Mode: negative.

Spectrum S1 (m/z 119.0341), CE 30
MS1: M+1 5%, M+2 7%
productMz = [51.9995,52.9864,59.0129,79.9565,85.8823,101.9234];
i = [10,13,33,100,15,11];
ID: Neutral losses: C2H4O2 to 59.0129. Observed at 4.1 min.

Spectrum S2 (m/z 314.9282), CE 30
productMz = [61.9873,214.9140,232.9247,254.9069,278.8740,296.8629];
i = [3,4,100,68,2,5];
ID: Likely inorganic or metal-containing ion. Observed at 3.7 min.

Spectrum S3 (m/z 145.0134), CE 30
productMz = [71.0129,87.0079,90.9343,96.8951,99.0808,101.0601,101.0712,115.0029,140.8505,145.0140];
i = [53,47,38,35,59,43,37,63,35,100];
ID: Ion formula probably C5H5O5-. This scan alone may not settle the call. The spectrum may be mixed. Observed at 3.7 min.

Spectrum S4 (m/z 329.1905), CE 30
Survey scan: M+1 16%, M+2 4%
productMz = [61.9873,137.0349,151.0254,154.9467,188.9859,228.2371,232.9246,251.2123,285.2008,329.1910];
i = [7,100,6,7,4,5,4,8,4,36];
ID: Formula candidates: C16H29N2O3S- (44% of fragment height). Observed at 3.8 min.

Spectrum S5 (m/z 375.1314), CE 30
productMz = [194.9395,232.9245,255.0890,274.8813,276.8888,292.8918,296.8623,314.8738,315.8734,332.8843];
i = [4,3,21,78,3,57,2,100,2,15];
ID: The ion is C17H19N4O6-. Some main peaks are unassigned, so the spectrum may be mixed. The spectrum may be mixed. Observed at 3.6 min.

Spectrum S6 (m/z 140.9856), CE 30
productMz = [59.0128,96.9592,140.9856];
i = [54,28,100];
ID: Ion formula probably C2H5O5S-. The spectrum may be mixed. Observed at 3.7 min.
Annotated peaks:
59.0128 = C2H3O2- loss of H2O3S
96.9592 = HO4S- loss of C2H4O
140.9856 = precursor

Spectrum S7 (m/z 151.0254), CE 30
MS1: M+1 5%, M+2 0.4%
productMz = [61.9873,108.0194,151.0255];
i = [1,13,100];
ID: C5H3N4O2-; most likely C5H4N4O2 as [M-H]-. No structure assigned. Observed at 3.6 min.
Annotated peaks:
108.0194 = C4H2N3O- loss of HNCO
151.0255 = precursor
Structure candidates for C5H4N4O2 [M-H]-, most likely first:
Oxypurinol, O=c1nc2[nH][nH]cc-2c(=O)[nH]1 (0.17)
none of these (0.83)

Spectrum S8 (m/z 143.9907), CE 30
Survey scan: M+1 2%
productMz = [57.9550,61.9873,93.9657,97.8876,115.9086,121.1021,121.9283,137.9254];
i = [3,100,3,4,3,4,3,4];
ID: Likely inorganic or metal-containing ion. Observed at 3.7 min.

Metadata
Source: Mus musculus
MS platform: Thermo Q Exactive HF-X Orbitrap
Run details: material: Liver; method: HILIC negative mode; genotype: hepatic Pptc7 knockout; extract: acetonitrile/methanol/water 4/4/2; treatment: fasting 18 h; chromatography: HILIC; Merck ZIC-HILIC (2.1x100 mm, 3.5 μm)
Study: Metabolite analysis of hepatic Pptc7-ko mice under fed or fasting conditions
